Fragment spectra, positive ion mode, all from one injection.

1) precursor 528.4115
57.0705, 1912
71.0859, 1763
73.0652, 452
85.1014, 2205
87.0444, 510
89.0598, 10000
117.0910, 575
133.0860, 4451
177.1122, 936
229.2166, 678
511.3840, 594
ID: Likely CCCCCCCCCCOCCOCCOCCOCCOCCOCCOCCOCCO or a close isomer (C26H54O9, [M+NH4]+). Class: Organooxygen compounds. tR 11.7 min.
Structure candidates for C26H54O9 [M+NH4]+, most likely first: 0.71 CCCCCCCCCCOCCOCCOCCOCCOCCOCCOCCOCCO | 0.29 none of these

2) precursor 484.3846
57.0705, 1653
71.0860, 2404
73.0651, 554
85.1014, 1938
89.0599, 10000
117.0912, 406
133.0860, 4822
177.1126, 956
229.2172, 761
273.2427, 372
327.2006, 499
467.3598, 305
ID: Tentatively CCCCCCCCCCOCCOCCOCCOCCOCCOCCOCCO or a related isomer (C24H50O8, [M+NH4]+). tR 11.7 min.
Structure candidates for C24H50O8 [M+NH4]+, most likely first: 0.67 CCCCCCCCCCOCCOCCOCCOCCOCCOCCOCCO | 0.33 none of these

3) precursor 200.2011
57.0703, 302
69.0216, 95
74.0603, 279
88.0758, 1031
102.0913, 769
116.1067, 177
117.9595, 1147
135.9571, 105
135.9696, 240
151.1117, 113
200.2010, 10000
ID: Assigned ions: 116.1067 C6H14NO+, 102.0913 C5H12NO+, 88.0758 C4H10NO+, 74.0603 C3H8NO+, 57.0703 C4H9+. Likely formula C12H25NO ([M+H]+, ion C12H26NO+). tR 11.6 min.
Structure candidates for C12H25NO [M+H]+, most likely first: 0.38 Dodecanamide, CCCCCCCCCCCC(N)=O | 0.06 N,N-Dimethyldecanamide, CCCCCCCCCC(=O)N(C)C | 0.56 none of these

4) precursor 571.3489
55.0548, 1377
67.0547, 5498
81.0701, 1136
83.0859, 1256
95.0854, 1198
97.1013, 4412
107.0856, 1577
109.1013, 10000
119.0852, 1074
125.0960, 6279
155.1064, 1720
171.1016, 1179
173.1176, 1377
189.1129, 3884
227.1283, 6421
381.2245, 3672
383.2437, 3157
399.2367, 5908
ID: Tentative composition C30H51O10+. tR 11.7 min.

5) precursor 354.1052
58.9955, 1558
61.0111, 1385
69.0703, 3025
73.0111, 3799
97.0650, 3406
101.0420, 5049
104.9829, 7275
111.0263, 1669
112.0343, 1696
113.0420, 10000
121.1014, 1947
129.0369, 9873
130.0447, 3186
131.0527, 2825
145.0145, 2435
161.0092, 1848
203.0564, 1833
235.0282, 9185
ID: Low-mass fragments fit 121.1014 C9H13+, 97.0650 C6H9O+, 69.0703 C5H9+. tR 11.7 min.

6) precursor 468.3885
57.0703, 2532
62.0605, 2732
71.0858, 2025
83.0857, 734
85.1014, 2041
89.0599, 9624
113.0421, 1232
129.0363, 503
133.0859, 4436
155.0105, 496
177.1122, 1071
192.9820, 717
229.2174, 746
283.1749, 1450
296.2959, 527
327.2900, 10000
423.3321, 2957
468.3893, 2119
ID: Tentative composition C24H54NO7+. tR 11.7 min.

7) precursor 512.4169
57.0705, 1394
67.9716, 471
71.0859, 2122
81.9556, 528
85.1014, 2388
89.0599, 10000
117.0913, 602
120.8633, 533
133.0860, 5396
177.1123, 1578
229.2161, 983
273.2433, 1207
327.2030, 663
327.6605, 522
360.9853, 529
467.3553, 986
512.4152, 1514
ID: Likely Dodecylheptaglycol, CCCCCCCCCCCCOCCOCCOCCOCCOCCOCCOCCO or a close isomer (C26H54O8, [M+NH4]+). tR 11.7 min.
Structure candidates for C26H54O8 [M+NH4]+, most likely first: 0.71 Dodecylheptaglycol, CCCCCCCCCCCCOCCOCCOCCOCCOCCOCCOCCO | 0.29 none of these

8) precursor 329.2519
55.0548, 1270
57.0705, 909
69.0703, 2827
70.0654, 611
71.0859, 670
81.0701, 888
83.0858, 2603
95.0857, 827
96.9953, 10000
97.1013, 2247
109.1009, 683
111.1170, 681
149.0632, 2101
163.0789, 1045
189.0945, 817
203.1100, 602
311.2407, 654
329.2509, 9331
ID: Tentative composition C18H34NO4+. The selected precursor is its M+1 isotope peak. tR 11.6 min.

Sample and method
Source given for the study: 818|Bacteroides thetaiotaomicron
Instrument: Q Exactive
Extract: C18 SPE, methanol-water (1:1)
Method: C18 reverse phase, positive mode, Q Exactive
Medium: PSB
Time: 0 h
Treatment: Onions extract
Data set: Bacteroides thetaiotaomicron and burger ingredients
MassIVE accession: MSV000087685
